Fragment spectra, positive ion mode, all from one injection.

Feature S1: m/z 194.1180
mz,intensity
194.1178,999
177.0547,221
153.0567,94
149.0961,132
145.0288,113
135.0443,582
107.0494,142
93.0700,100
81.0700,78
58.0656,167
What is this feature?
Likely formula C11H15NO2 ([M+H]+, ion C11H16NO2+). It comes off at 2.5 min.
Peak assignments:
- 194.1178 = C11H16NO2+ precursor
- 149.0961 = C10H13O+ (loss of CH3NO)
- 135.0443 = C8H7O2+ (loss of C3H9N)
- 107.0494 = C7H7O+ (loss of C4H9NO)
- 93.0700 = C7H9+
- 81.0700 = C6H9+
- 58.0656 = C3H8N+

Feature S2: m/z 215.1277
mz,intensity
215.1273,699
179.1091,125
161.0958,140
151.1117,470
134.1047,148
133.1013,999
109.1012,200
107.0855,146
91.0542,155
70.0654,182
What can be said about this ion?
Mass differences fit 3 H2O to 161.0958, CH2O2 + H2O to 151.1117. Fragments with one fitting formula: 109.1012 C8H13+, 107.0855 C8H11+, 70.0654 C4H8N+. Often a marker: 70.0654 (proline immonium); isomers are possible. Formula: undetermined. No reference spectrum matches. It comes off at 2.6 min.

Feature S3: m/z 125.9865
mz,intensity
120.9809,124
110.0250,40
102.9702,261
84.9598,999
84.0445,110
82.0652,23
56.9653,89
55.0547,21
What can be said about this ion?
Reads as calcium adduct ion (CaC3H4NO2+). It comes off at 2.6 min.

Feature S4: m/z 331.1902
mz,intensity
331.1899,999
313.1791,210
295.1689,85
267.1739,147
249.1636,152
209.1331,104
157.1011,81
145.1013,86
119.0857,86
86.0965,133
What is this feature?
Mass differences fit H2O to 313.1791, 2 H2O to 295.1689, CH2O2 + H2O to 267.1739. Fragments with one fitting formula: 157.1011 C12H13+, 145.1013 C11H13+, 119.0857 C9H11+, 86.0965 C5H12N+. Often a marker: 86.0965 (leucine or isoleucine immonium); isomers are possible. Formula: undetermined. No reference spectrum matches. It comes off at 2.6 min.

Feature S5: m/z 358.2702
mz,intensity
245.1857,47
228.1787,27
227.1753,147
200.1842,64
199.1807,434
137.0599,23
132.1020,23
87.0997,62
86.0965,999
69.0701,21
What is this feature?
Likely formula C18H35N3O4 ([M+H]+, ion C18H36N3O4+). It comes off at 2.6 min.
Chance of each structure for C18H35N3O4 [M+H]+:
- Leu-leu-leu, CC(C)CC(N)C(=O)NC(CC(C)C)C(=O)NC(CC(C)C)C(=O)O, p=0.15
- Ile-Ile-Ile, CCC(C)C(N)C(=O)NC(C(=O)NC(C(=O)O)C(C)CC)C(C)CC, p=0.04
- something else, p=0.81
Peak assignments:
- 245.1857 = C12H25N2O3+
- 227.1753 = C12H23N2O2+
- 199.1807 = C11H23N2O+
- 86.0965 = C5H12N+

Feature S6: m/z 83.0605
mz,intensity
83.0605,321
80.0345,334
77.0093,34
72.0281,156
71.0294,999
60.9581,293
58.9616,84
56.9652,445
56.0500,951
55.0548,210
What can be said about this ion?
Composition C4H7N2+; not identified further. This scan alone may not settle the call. Much of the strong signal is not assigned to this ion. It comes off at 2.7 min.

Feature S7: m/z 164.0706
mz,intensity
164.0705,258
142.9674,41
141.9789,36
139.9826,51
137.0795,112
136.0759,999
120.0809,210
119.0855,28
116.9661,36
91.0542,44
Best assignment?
[M+H-H2O]+ of C9H11NO3; a weak lead is Tyrosine, NC(Cc1ccc(O)cc1)C(=O)O or something close to it. It comes off at 2.7 min.
Chance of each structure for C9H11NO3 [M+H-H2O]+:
- Tyrosine, NC(Cc1ccc(O)cc1)C(=O)O, p=0.07
- 3-Hydroxyphenylalanine, NC(Cc1cccc(O)c1)C(=O)O, p=0.03
- something else, p=0.90
Peak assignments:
- 164.0705 = C9H10NO2+ precursor
- 136.0759 = C8H10NO+ (loss of CO)
- 120.0809 = C8H10N+ (loss of CO2)
- 91.0542 = C7H7+ (loss of C2H3NO2)

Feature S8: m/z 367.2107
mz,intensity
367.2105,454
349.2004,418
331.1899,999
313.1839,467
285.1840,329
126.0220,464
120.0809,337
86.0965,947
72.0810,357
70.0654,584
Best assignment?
Mass differences fit H2O to 349.2004, 2 H2O to 331.1899. Fragments with one fitting formula: 120.0809 C8H10N+, 86.0965 C5H12N+, 72.0810 C4H10N+, 70.0654 C4H8N+. Often a marker: 120.0809 (phenylalanine immonium), 86.0965 (leucine or isoleucine immonium), 70.0654 (proline immonium); isomers are possible. Tentative formulas, best first: C21H27N4O2+, score 0.24. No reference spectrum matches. It comes off at 2.7 min.

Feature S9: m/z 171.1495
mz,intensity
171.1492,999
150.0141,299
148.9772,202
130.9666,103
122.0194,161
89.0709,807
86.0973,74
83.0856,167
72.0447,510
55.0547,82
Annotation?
Tentatively 3-Cyclohexyl-1,1-dimethylurea, CN(C)C(=O)NC1CCCCC1 (C9H18N2O, [M+H]+). It comes off at 2.7 min.
Chance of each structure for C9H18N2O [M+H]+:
- 3-Cyclohexyl-1,1-dimethylurea, CN(C)C(=O)NC1CCCCC1, p=0.62
- something else, p=0.38
Peak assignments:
- 171.1492 = C9H19N2O+ precursor
- 89.0709 = C3H9N2O+ (loss of C6H10)
- 86.0973 = C5H12N+ (loss of C4H7NO)
- 83.0856 = C6H11+ (loss of C3H8N2O)
- 72.0447 = C3H6NO+ (loss of C6H13N)
- 55.0547 = C4H7+

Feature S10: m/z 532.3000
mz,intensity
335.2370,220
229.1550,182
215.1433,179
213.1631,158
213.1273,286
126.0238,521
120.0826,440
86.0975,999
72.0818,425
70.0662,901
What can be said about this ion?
Fragments with one fitting formula: 86.0975 C5H12N+, 72.0818 C4H10N+, 70.0662 C4H8N+. Often a marker: 86.0975 (leucine or isoleucine immonium), 70.0662 (proline immonium); isomers are possible. Formula: undetermined. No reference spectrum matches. It comes off at 2.8 min.

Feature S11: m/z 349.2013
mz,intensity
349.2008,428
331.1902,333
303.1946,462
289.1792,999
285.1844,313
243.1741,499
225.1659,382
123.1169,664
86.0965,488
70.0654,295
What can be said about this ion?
Mass differences fit H2O to 331.1902, CH2O2 to 303.1946, C2H4O2 to 289.1792, CH2O2 + H2O to 285.1844. Fragments with one fitting formula: 123.1169 C9H15+, 86.0965 C5H12N+, 70.0654 C4H8N+. Often a marker: 86.0965 (leucine or isoleucine immonium), 70.0654 (proline immonium); isomers are possible. Formula: undetermined. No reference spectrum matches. It comes off at 2.8 min.

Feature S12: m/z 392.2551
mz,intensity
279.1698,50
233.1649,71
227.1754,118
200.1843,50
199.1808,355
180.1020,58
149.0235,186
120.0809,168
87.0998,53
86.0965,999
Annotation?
[M+H]+ of C21H33N3O4; a weak lead is Leu-Leu-Phe, CC(C)CC(N)C(=O)NC(CC(C)C)C(=O)NC(Cc1ccccc1)C(=O)O or something close to it. Class: Polypeptides. It comes off at 2.8 min.
Chance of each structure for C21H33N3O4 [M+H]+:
- Leu-Leu-Phe, CC(C)CC(N)C(=O)NC(CC(C)C)C(=O)NC(Cc1ccccc1)C(=O)O, p=0.23
- Leu-Ile-Phe, CCC(C)C(NC(=O)C(N)CC(C)C)C(=O)NC(Cc1ccccc1)C(=O)O, p=0.10
- Ile-Leu-Phe, CCC(C)C(N)C(=O)NC(CC(C)C)C(=O)NC(Cc1ccccc1)C(=O)O, p=0.06
- Ile-Ile-Phe, CCC(C)C(N)C(=O)NC(C(=O)NC(Cc1ccccc1)C(=O)O)C(C)CC, p=0.06
- something else, p=0.55
Peak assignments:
- 279.1698 = C15H23N2O3+
- 233.1649 = C14H21N2O+
- 227.1754 = C12H23N2O2+
- 199.1808 = C11H23N2O+
- 180.1020 = C10H14NO2+
- 149.0235 = C8H5O3+
- 120.0809 = C8H10N+
- 86.0965 = C5H12N+

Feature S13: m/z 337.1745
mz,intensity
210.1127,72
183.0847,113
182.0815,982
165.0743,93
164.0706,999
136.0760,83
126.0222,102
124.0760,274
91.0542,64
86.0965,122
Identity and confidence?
Best ion formula, uncertain: C17H25N2O5+. This ion alone may not settle the call. It comes off at 2.9 min.
Peak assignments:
- 210.1127 = C11H16NO3+
- 182.0815 = C9H12NO3+
- 164.0706 = C9H10NO2+
- 136.0760 = C8H10NO+
- 124.0760 = C7H10NO+
- 91.0542 = C7H7+
- 86.0965 = C5H12N+

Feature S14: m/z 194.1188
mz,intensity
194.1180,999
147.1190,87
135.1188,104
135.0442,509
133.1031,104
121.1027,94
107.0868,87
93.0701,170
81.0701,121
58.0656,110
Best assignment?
Best ion formula, uncertain: C11H16NO2+. This scan alone may not settle the call. It comes off at 3.0 min.
Peak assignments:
- 194.1180 = C11H16NO2+ precursor
- 135.0442 = C8H7O2+ (loss of C3H9N)
- 93.0701 = C7H9+
- 81.0701 = C6H9+
- 58.0656 = C3H8N+

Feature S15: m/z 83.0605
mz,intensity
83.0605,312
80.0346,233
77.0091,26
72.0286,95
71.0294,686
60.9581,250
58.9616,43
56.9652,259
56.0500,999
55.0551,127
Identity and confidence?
Composition C4H7N2+; not identified further. This scan alone may not settle the call. It comes off at 3.0 min.

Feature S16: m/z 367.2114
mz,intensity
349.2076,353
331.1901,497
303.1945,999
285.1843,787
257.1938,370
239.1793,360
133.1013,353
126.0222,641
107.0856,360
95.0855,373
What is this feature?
Mass differences fit 2 H2O to 331.1901, CH2O2 + H2O to 303.1945. Fragments with one fitting formula: 133.1013 C10H13+, 107.0856 C8H11+, 95.0855 C7H11+. Formula: undetermined. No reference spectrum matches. It comes off at 3.1 min.

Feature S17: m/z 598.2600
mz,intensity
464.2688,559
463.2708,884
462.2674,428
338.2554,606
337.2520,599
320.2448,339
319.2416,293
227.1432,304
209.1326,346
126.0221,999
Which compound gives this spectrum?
Best ion formula, uncertain: C26H46NO10S2+. The selected precursor is its M+2 isotope peak. It comes off at 3.1 min.

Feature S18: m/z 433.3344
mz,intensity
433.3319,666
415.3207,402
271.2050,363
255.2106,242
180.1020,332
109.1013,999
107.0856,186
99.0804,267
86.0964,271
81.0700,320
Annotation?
Fragments with one fitting formula: 109.1013 C8H13+, 107.0856 C8H11+, 86.0964 C5H12N+, 81.0700 C6H9+. Often a marker: 86.0964 (leucine or isoleucine immonium); isomers are possible. Formula: undetermined. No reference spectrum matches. It comes off at 3.2 min.

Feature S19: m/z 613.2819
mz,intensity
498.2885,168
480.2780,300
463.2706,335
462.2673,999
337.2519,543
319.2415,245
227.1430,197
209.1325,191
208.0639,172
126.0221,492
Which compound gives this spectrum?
[M+NH4]+ of C26H45NO10S2; a weak lead is 3-Sulfocholyltaurine, CC(CCC(=O)NCCS(=O)(=O)O)C1CCC2C3C(O)CC4CC(OS(=O)(=O)O)CCC4(C)C3CC(O)C12C or something close to it. Class: Steroids and steroid derivatives. It comes off at 3.2 min.
Chance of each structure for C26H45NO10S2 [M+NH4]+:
- 3-Sulfocholyltaurine, CC(CCC(=O)NCCS(=O)(=O)O)C1CCC2C3C(O)CC4CC(OS(=O)(=O)O)CCC4(C)C3CC(O)C12C, p=0.28
- CC(CCC(=O)NCCS(=O)(=O)O)C1CCC2C3C(OS(=O)(=O)O)CC4CC(O)CCC4(C)C3CC(O)C12C, p=0.14
- CC(CCC(=O)NCCS(=O)(=O)O)C1CCC2C3C(O)CC4CC(O)CCC4(C)C3CC(OS(=O)(=O)O)C12C (in silico), p=0.03
- something else, p=0.55
Peak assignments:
- 480.2780 = C22H42NO10+
- 462.2673 = C22H40NO9+
- 227.1430 = C16H19O+
- 208.0639 = C7H14NO4S+
- 126.0221 = C2H8NO3S+

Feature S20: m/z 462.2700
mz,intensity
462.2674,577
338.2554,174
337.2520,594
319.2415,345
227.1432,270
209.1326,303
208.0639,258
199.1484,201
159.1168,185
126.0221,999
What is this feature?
Best ion formula, uncertain: C26H40NO4S+. It comes off at 3.2 min.
Peak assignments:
- 462.2674 = C26H40NO4S+ precursor
- 337.2520 = C24H33O+
- 319.2415 = C24H31+
- 227.1432 = C16H19O+
- 209.1326 = C16H17+
- 208.0639 = C7H14NO4S+
- 199.1484 = C15H19+
- 159.1168 = C12H15+
- 126.0221 = C2H8NO3S+

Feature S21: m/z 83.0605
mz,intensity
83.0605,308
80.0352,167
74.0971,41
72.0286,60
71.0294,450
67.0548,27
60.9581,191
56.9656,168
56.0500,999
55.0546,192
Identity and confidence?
Likely formula C4H6N2 ([M+H]+, ion C4H7N2+). It comes off at 3.2 min.

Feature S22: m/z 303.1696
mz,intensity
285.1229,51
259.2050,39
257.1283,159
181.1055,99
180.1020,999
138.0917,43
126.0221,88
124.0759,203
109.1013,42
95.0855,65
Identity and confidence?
Best ion formula, uncertain: C17H23N2O3+. It comes off at 3.2 min.
Peak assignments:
- 257.1283 = C15H17N2O2+ (loss of C2H6O)
- 180.1020 = C10H14NO2+
- 138.0917 = C8H12NO+
- 124.0759 = C7H10NO+
- 109.1013 = C8H13+
- 95.0855 = C7H11+

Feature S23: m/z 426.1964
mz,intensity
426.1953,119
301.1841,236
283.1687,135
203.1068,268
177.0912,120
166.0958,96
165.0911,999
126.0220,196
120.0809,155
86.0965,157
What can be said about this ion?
Best ion formula, uncertain: C21H32NO6S+. It comes off at 3.2 min.
Peak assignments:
- 426.1953 = C21H32NO6S+ precursor
- 301.1841 = C16H29O3S+
- 283.1687 = C19H23O2+
- 203.1068 = C13H15O2+
- 177.0912 = C11H13O2+
- 165.0911 = C10H13O2+
- 126.0220 = C2H8NO3S+
- 120.0809 = C8H10N+
- 86.0965 = C5H12N+

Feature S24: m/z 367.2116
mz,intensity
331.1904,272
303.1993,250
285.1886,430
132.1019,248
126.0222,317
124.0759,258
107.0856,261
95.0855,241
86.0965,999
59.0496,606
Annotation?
Mass differences fit 2 H2O to 331.1904. Fragments with one fitting formula: 107.0856 C8H11+, 95.0855 C7H11+, 86.0965 C5H12N+, 59.0496 C3H7O+. Often a marker: 86.0965 (leucine or isoleucine immonium); isomers are possible. Formula: undetermined. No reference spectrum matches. It comes off at 3.2 min.

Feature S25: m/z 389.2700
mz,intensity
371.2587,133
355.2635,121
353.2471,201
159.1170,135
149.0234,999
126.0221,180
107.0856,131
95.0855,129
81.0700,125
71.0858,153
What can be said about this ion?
Best ion formula, uncertain: C24H37O4+. It comes off at 3.3 min.
Chance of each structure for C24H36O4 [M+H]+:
- 3,12-Diketocholanic acid, CC(CCC(=O)O)C1CCC2C3CCC4CC(=O)CCC4(C)C3CC(=O)C12C, p=0.11
- something else, p=0.89
Peak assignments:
- 371.2587 = C24H35O3+ (loss of H2O)
- 353.2471 = C24H33O2+ (loss of 2 H2O)
- 159.1170 = C12H15+
- 149.0234 = C8H5O3+
- 107.0856 = C8H11+
- 95.0855 = C7H11+
- 81.0700 = C6H9+
- 71.0858 = C5H11+

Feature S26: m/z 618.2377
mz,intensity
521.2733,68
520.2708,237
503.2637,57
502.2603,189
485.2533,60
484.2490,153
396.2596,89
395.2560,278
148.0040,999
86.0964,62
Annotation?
[M+Na]+ of C26H45NO10S2; a weak lead is 3-Sulfocholyltaurine, CC(CCC(=O)NCCS(=O)(=O)O)C1CCC2C3C(O)CC4CC(OS(=O)(=O)O)CCC4(C)C3CC(O)C12C or something close to it. Class: Steroids and steroid derivatives. It comes off at 3.3 min.
Chance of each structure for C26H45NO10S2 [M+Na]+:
- 3-Sulfocholyltaurine, CC(CCC(=O)NCCS(=O)(=O)O)C1CCC2C3C(O)CC4CC(OS(=O)(=O)O)CCC4(C)C3CC(O)C12C, p=0.14
- CC(CCC(=O)NCCS(=O)(=O)O)C1CCC2C3C(OS(=O)(=O)O)CC4CC(O)CCC4(C)C3CC(O)C12C, p=0.09
- CC(CCC(=O)NCCS(=O)(=O)O)C1CCC2C3C(OS(=O)(=O)O)C(O)C4CC(O)CCC4(C)C3CCC12C, p=0.07
- something else, p=0.70
Peak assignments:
- 520.2708 = C26H43NNaO6S+ (loss of H2O4S)
- 86.0964 = C5H12N+

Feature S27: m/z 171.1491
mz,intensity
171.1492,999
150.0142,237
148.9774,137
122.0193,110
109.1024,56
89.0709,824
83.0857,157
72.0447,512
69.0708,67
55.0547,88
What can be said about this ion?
Tentatively 3-Cyclohexyl-1,1-dimethylurea, CN(C)C(=O)NC1CCCCC1 (C9H18N2O, [M+H]+). It comes off at 3.3 min.
Chance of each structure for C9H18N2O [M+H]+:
- 3-Cyclohexyl-1,1-dimethylurea, CN(C)C(=O)NC1CCCCC1, p=0.62
- something else, p=0.38
Peak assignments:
- 171.1492 = C9H19N2O+ precursor
- 89.0709 = C3H9N2O+ (loss of C6H10)
- 83.0857 = C6H11+ (loss of C3H8N2O)
- 72.0447 = C3H6NO+ (loss of C6H13N)
- 69.0708 = C5H9+
- 55.0547 = C4H7+

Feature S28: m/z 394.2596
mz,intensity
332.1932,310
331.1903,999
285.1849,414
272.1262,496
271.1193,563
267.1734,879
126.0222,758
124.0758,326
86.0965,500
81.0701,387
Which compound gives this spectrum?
Best ion formula, uncertain: C22H36NO5+. This scan alone may not settle the call. It comes off at 3.3 min.

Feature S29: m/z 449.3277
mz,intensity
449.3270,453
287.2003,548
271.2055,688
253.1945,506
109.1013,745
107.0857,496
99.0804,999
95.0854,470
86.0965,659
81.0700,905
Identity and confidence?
Fragments with one fitting formula: 109.1013 C8H13+, 107.0857 C8H11+, 95.0854 C7H11+, 86.0965 C5H12N+, 81.0700 C6H9+. Often a marker: 86.0965 (leucine or isoleucine immonium); isomers are possible. Formula: undetermined. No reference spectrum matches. It comes off at 3.4 min.

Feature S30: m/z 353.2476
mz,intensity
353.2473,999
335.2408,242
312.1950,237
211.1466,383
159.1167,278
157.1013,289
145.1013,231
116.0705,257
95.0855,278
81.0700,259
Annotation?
Fragments with one fitting formula: 159.1167 C12H15+, 157.1013 C12H13+, 145.1013 C11H13+, 116.0705 C5H10NO2+, 95.0855 C7H11+, 81.0700 C6H9+. Formula: undetermined. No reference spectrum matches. It comes off at 3.4 min.

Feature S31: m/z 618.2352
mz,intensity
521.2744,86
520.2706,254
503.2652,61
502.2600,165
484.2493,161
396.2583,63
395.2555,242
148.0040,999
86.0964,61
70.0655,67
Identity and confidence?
[M+Na]+ of C26H45NO10S2; a weak lead is 3-Sulfocholyltaurine, CC(CCC(=O)NCCS(=O)(=O)O)C1CCC2C3C(O)CC4CC(OS(=O)(=O)O)CCC4(C)C3CC(O)C12C or something close to it. Class: Steroids and steroid derivatives. It comes off at 3.5 min.
Chance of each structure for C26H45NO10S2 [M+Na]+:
- 3-Sulfocholyltaurine, CC(CCC(=O)NCCS(=O)(=O)O)C1CCC2C3C(O)CC4CC(OS(=O)(=O)O)CCC4(C)C3CC(O)C12C, p=0.14
- CC(CCC(=O)NCCS(=O)(=O)O)C1CCC2C3C(OS(=O)(=O)O)CC4CC(O)CCC4(C)C3CC(O)C12C, p=0.09
- CC(CCC(=O)NCCS(=O)(=O)O)C1CCC2C3C(OS(=O)(=O)O)C(O)C4CC(O)CCC4(C)C3CCC12C, p=0.07
- something else, p=0.70
Peak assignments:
- 520.2706 = C26H43NNaO6S+ (loss of H2O4S)
- 86.0964 = C5H12N+
- 70.0655 = C4H8N+

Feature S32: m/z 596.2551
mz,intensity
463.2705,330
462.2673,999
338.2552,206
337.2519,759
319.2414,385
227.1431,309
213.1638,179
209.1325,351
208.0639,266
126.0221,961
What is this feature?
[M+H]+ of C26H45NO10S2; a weak lead is 3-Sulfocholyltaurine, CC(CCC(=O)NCCS(=O)(=O)O)C1CCC2C3C(O)CC4CC(OS(=O)(=O)O)CCC4(C)C3CC(O)C12C or something close to it. Class: Steroids and steroid derivatives. It comes off at 3.5 min.
Chance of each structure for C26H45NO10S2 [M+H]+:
- 3-Sulfocholyltaurine, CC(CCC(=O)NCCS(=O)(=O)O)C1CCC2C3C(O)CC4CC(OS(=O)(=O)O)CCC4(C)C3CC(O)C12C, p=0.40
- CC(CCC(=O)NCCS(=O)(=O)O)C1CCC2C3C(OS(=O)(=O)O)CC4CC(O)CCC4(C)C3CC(O)C12C, p=0.13
- CC(CCC(=O)NCCS(=O)(=O)O)C1CCC2C3C(OS(=O)(=O)O)C(O)C4CC(O)CCC4(C)C3CCC12C, p=0.06
- something else, p=0.41
Peak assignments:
- 462.2673 = C22H40NO9+
- 337.2519 = C24H33O+
- 319.2414 = C24H31+
- 227.1431 = C16H19O+
- 213.1638 = C16H21+
- 209.1325 = C16H17+
- 208.0639 = C7H14NO4S+
- 126.0221 = C2H8NO3S+

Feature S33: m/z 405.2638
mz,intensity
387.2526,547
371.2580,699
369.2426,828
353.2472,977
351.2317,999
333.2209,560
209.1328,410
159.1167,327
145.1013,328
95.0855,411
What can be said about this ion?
Mass differences fit H2O to 387.2526, 2 H2O to 369.2426, 3 H2O to 351.2317. Fragments with one fitting formula: 159.1167 C12H15+, 145.1013 C11H13+, 95.0855 C7H11+. Formula: undetermined. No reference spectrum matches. It comes off at 3.5 min.

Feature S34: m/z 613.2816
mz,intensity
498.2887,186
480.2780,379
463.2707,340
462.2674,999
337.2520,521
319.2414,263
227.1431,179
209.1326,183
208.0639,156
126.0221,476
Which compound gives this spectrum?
[M+NH4]+ of C26H45NO10S2; a weak lead is 3-Sulfocholyltaurine, CC(CCC(=O)NCCS(=O)(=O)O)C1CCC2C3C(O)CC4CC(OS(=O)(=O)O)CCC4(C)C3CC(O)C12C or something close to it. Class: Steroids and steroid derivatives. It comes off at 3.6 min.
Chance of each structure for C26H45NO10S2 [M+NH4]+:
- 3-Sulfocholyltaurine, CC(CCC(=O)NCCS(=O)(=O)O)C1CCC2C3C(O)CC4CC(OS(=O)(=O)O)CCC4(C)C3CC(O)C12C, p=0.28
- CC(CCC(=O)NCCS(=O)(=O)O)C1CCC2C3C(OS(=O)(=O)O)CC4CC(O)CCC4(C)C3CC(O)C12C, p=0.14
- CC(CCC(=O)NCCS(=O)(=O)O)C1CCC2C3C(O)CC4CC(O)CCC4(C)C3CC(OS(=O)(=O)O)C12C (in silico), p=0.03
- something else, p=0.55
Peak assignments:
- 498.2887 = C23H48NO6S2+
- 480.2780 = C22H42NO10+
- 462.2674 = C22H40NO9+
- 227.1431 = C16H19O+
- 208.0639 = C7H14NO4S+
- 126.0221 = C2H8NO3S+

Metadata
Sample origin: Mus musculus
Acquired on: Q Exactive
Study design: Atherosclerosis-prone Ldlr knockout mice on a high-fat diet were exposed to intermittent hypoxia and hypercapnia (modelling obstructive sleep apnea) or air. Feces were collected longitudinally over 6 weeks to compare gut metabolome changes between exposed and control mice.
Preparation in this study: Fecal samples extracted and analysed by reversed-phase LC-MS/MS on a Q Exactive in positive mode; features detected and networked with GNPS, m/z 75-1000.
Sample metadata: health: obstructive sleep apnea model; time: age 12 weeks; treatment: intermittent hypoxia and hypercapnia; medium: high-fat diet; material: feces; method: RPLC positive mode Q Exactive; genotype: Ldlr knockout
Title: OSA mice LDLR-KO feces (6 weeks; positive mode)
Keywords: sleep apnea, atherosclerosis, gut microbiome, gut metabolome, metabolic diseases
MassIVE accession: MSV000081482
